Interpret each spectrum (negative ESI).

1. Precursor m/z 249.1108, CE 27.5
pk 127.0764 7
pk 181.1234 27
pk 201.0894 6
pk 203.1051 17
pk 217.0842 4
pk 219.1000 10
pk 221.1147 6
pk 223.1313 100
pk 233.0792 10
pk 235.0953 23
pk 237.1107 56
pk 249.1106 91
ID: Losses from the precursor: CH2O2 to 203.1051. Low-mass fragments fit 127.0764 C7H11O2-.

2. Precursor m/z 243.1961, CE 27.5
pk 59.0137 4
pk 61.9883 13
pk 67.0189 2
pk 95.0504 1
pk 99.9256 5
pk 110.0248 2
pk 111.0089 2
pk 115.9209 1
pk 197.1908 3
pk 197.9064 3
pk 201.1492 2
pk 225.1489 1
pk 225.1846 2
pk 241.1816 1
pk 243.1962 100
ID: Composition C14H27O3-; not identified further.

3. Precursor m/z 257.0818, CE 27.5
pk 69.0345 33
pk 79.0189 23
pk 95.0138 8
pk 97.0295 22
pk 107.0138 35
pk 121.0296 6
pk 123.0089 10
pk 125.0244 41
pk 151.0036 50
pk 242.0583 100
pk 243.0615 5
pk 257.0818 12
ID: Tentatively benzyl 4-hydroxy-3-methoxybenzoate, COc1cc(C(=O)OCc2ccccc2)ccc1O or a related isomer (C15H14O4, [M-H]-). Likely class: Benzene and substituted derivatives. Estimated probability 0.50.
Chance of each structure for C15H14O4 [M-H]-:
- benzyl 4-hydroxy-3-methoxybenzoate, COc1cc(C(=O)OCc2ccccc2)ccc1O, p=0.10
- something else, p=0.90
Annotated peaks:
- 257.0818: C15H13O4- (precursor)
- 242.0583: C14H10O4-•
- 125.0244: C6H5O3-
- 121.0296: C7H5O2-
- 97.0295: C5H5O2-
- 95.0138: C5H3O2-
- 79.0189: C5H3O-
- 69.0345: C4H5O-

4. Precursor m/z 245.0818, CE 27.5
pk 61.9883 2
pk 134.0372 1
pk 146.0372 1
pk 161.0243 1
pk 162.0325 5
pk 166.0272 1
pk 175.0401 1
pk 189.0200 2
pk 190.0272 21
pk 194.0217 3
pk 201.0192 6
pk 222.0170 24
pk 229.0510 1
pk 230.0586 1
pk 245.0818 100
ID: Composition C14H13O4-; not identified further. Estimated probability 1.00.
Annotated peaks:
- 245.0818: C14H13O4- (precursor)
- 229.0510: C13H9O4- (CH4 lost)
- 190.0272: C10H6O4-•
- 175.0401: C10H7O3- (C4H6O lost)
- 162.0325: C9H6O3-•
- 161.0243: C9H5O3- (C5H8O lost)

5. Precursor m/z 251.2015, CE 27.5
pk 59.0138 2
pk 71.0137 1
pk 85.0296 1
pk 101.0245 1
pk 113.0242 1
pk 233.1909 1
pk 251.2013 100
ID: Tentatively the lipid FA 16:2 (C16H28O2, [M-H]-). Estimated probability 0.67.
Annotated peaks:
- 251.2013: C16H27O2- (precursor)
- 233.1909: C16H25O- (H2O lost)
- 85.0296: C4H5O2-
- 71.0137: C3H3O2-
- 59.0138: C2H3O2-

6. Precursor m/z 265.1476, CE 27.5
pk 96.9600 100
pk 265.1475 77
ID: [M-H]- of C12H26O4S; probably Dodecyl sulfate, CCCCCCCCCCCCOS(=O)(=O)O or a near isomer. Estimated probability 0.79.
Chance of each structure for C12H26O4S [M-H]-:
- Dodecyl sulfate, CCCCCCCCCCCCOS(=O)(=O)O, p=0.79
- something else, p=0.21
Annotated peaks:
- 265.1475: C12H25O4S- (precursor)
- 96.9600: HO4S-

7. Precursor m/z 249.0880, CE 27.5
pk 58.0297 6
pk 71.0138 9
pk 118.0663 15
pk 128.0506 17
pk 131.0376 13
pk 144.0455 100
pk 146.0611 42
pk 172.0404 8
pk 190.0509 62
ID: Likely 2-acetamido-4-(2-aminophenyl)-4-oxobutanoic acid, CC(=O)NC(CC(=O)c1ccccc1N)C(=O)O (C12H14N2O4, [M-H]-). Likely class: Organooxygen compounds. Estimated probability 0.83.
Chance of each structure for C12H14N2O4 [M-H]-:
- 2-acetamido-4-(2-aminophenyl)-4-oxobutanoic acid, CC(=O)NC(CC(=O)c1ccccc1N)C(=O)O, p=0.83
- something else, p=0.17
Annotated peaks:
- 190.0509: C10H8NO3- (C2H5NO lost)
- 172.0404: C10H6NO2- (C2H7NO2 lost)
- 146.0611: C9H8NO-
- 144.0455: C9H6NO-
- 131.0376: C8H5NO-•
- 128.0506: C9H6N-
- 118.0663: C8H8N-
- 71.0138: C3H3O2-
- 58.0297: C2H4NO-

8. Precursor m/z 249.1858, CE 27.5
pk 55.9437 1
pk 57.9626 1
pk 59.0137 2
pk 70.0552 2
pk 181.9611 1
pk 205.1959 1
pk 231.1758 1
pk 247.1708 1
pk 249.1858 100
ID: Composition C16H25O2-; not identified further.

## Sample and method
Source given for the study: Ficus carica
Instrument: Q Exactive
Data set: Reference metabolome of Ficus carica, several tissues, redundant spectra removed
